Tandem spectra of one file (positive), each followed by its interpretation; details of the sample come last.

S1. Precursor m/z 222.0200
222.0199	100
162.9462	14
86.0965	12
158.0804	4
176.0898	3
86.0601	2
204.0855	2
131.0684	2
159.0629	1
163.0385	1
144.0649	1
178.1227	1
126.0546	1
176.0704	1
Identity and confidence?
Mass differences fit C3H9N to 162.9462. Best ion formula, uncertain: C5H13KNO4S+. This ion alone may not settle the call. Retention time: 33 s.

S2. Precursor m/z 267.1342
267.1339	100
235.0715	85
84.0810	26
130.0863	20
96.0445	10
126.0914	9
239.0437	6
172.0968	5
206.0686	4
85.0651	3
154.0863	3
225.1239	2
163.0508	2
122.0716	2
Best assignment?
Best ion formula, uncertain: C13H19N2O4+. This scan alone may not settle the call. Retention time: 34 s.

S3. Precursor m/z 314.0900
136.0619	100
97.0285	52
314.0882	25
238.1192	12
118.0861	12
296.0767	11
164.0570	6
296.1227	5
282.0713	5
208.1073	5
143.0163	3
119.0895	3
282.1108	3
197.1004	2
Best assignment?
Tentatively 5'-Deoxy-5'-(methylsulfinyl)adenosine, C[S+]([O-])CC1OC(n2cnc3c(N)ncnc32)C(O)C1O (C11H15N5O4S, [M+H]+). Likely class: 5'-deoxyribonucleosides. Retention time: 35 s.
Chance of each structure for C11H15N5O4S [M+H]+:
- 0.70 5'-Deoxy-5'-(methylsulfinyl)adenosine, C[S+]([O-])CC1OC(n2cnc3c(N)ncnc32)C(O)C1O
- 0.30 other

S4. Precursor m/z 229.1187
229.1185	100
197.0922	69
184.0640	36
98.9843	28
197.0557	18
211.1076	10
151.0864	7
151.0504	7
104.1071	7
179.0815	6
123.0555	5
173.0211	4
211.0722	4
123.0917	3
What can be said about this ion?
Mass differences fit H2O to 211.1076, CH4O to 197.0922. Likely formula C10H16N2O4 ([M+H]+, ion C10H17N2O4+). Retention time: 37 s.

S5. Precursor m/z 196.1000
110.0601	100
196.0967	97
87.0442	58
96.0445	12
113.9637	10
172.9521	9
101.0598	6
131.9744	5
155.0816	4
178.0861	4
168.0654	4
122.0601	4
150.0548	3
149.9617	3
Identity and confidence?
Likely formula C10H13NO3 ([M+H]+, ion C10H14NO3+). Retention time: 39 s.

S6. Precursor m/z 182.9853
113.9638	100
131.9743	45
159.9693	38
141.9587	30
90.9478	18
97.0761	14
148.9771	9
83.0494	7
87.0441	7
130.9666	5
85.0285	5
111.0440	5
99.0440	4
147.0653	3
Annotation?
Likely inorganic or metal-containing ion. Retention time: 39 s.

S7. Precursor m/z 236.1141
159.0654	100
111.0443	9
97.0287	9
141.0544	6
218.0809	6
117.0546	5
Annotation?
Likely triacetin, CC(=O)OCC(COC(C)=O)OC(C)=O (C9H14O6, [M+NH4]+). Retention time: 39 s.
Chance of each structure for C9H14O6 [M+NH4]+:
- 0.76 triacetin, CC(=O)OCC(COC(C)=O)OC(C)=O
- 0.04 1,1-diacetyloxypropan-2-yl acetate, CC(=O)OC(C)C(OC(C)=O)OC(C)=O
- 0.20 other

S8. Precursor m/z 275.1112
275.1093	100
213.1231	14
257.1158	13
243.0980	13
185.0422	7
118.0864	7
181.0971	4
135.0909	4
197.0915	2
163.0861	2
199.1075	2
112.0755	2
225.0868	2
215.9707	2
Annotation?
Best ion formula, uncertain: C10H20NaO7+. This scan alone may not settle the call. Retention time: 40 s.

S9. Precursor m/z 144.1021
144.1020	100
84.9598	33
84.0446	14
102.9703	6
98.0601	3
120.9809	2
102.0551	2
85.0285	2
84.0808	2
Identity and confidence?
Mass differences fit C2H6O to 98.0601. Ion formula C7H14NO2+; adduct and structure open. Retention time: 43 s.

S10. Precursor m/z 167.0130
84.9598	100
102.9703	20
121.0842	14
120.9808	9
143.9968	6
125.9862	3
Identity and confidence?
Likely inorganic or metal-containing ion. Retention time: 50 s.

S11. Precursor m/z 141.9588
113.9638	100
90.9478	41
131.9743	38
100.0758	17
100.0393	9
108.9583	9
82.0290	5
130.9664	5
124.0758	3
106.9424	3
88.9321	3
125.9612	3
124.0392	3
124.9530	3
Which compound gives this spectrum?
Reads as iron adduct ion (FeC3H4NO2+). Retention time: 57 s.

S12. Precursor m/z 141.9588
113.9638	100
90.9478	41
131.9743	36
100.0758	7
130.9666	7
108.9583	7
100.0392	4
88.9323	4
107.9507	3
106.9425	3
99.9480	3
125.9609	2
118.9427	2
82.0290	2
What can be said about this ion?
Likely inorganic or metal-containing ion. Retention time: 83 s.

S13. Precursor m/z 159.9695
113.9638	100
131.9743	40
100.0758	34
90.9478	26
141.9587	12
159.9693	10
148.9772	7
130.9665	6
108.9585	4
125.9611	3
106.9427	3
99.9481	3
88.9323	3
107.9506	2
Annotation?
Likely inorganic or metal-containing ion. Retention time: 83 s.

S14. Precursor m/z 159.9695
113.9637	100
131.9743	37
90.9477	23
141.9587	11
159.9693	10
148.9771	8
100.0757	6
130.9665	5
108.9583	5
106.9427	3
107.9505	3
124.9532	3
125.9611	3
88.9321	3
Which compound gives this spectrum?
Likely inorganic or metal-containing ion. Retention time: 108 s.

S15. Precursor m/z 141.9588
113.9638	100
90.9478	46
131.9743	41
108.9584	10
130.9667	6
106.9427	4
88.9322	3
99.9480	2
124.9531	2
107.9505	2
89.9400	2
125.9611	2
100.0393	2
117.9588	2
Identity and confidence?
Likely inorganic or metal-containing ion. Retention time: 114 s.

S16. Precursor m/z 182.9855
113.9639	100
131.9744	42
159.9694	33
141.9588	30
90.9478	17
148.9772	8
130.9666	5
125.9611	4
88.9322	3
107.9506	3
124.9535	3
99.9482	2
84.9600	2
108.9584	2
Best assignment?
Likely inorganic or metal-containing ion. Retention time: 132 s.

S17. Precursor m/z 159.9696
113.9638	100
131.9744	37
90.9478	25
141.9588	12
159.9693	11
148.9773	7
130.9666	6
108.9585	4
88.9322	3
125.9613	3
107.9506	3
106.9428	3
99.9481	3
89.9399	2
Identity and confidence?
Likely inorganic or metal-containing ion. Retention time: 144 s.

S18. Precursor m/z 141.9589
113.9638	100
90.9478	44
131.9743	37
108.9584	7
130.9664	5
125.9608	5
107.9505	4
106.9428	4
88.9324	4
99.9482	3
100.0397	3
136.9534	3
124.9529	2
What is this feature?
Likely inorganic or metal-containing ion. Retention time: 150 s.

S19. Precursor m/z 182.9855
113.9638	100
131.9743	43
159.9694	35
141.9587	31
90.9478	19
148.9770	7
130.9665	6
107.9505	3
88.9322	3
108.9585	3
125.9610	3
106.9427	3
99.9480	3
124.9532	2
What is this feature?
Likely inorganic or metal-containing ion. Retention time: 168 s.

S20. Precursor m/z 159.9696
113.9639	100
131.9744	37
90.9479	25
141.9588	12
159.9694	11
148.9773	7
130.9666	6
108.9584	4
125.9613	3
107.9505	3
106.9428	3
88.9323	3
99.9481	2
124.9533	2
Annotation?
Likely inorganic or metal-containing ion. Retention time: 185 s.

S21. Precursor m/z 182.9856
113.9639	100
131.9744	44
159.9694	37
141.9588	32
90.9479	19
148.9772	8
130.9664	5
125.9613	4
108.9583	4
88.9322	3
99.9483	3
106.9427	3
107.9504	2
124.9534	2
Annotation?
Likely inorganic or metal-containing ion. Retention time: 188 s.

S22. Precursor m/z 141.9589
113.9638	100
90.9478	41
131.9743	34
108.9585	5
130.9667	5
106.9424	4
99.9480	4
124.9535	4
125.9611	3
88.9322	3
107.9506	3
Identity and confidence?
Likely inorganic or metal-containing ion. Retention time: 191 s.

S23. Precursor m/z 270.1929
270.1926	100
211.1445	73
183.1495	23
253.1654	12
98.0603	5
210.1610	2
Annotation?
Mass differences fit NH3 to 253.1654. [M+H]+ of C12H23N5O2; a weak lead is cyclo(L-Leu-Arg), CC(C)CC1NC(=O)C(CCCNC(=N)N)NC1=O or something close to it. Likely class: Carboxylic acids and derivatives. Retention time: 207 s.
Chance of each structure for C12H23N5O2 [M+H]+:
- 0.36 cyclo(L-Leu-Arg), CC(C)CC1NC(=O)C(CCCNC(=N)N)NC1=O
- 0.08 CCC(C)C1NC(=O)C(CCCNC(=N)N)NC1=O (in silico)
- 0.56 other

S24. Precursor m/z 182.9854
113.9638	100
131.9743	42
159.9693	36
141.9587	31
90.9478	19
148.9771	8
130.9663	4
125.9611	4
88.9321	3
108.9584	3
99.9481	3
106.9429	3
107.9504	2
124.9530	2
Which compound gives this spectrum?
Likely inorganic or metal-containing ion. Retention time: 214 s.

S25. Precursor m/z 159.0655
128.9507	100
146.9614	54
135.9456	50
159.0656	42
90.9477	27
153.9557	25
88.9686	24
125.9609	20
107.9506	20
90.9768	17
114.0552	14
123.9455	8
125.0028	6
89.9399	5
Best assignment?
Likely inorganic or metal-containing ion. Retention time: 216 s.

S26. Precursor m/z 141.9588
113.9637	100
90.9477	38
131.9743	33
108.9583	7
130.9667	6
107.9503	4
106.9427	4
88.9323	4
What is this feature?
Likely inorganic or metal-containing ion. Retention time: 222 s.

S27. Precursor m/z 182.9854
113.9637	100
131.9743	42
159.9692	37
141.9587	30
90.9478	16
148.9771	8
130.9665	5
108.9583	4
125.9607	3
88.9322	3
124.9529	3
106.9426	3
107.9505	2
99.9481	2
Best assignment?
Likely inorganic or metal-containing ion. Retention time: 235 s.

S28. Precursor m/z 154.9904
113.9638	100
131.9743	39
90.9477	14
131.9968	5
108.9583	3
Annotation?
Likely inorganic or metal-containing ion. Retention time: 237 s.

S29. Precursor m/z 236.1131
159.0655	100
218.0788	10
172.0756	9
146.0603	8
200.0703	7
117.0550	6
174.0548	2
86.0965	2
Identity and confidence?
Tentatively triacetin, CC(=O)OCC(COC(C)=O)OC(C)=O (C9H14O6, [M+NH4]+). Retention time: 266 s.
Chance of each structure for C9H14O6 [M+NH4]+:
- 0.62 triacetin, CC(=O)OCC(COC(C)=O)OC(C)=O
- 0.38 other

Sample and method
Organism: Fusarium culmorum
Instrument: Q-Exactive
Preparation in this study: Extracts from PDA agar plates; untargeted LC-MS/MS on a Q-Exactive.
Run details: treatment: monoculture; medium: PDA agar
Project: Fusarium - Serratia Interaction
Keywords: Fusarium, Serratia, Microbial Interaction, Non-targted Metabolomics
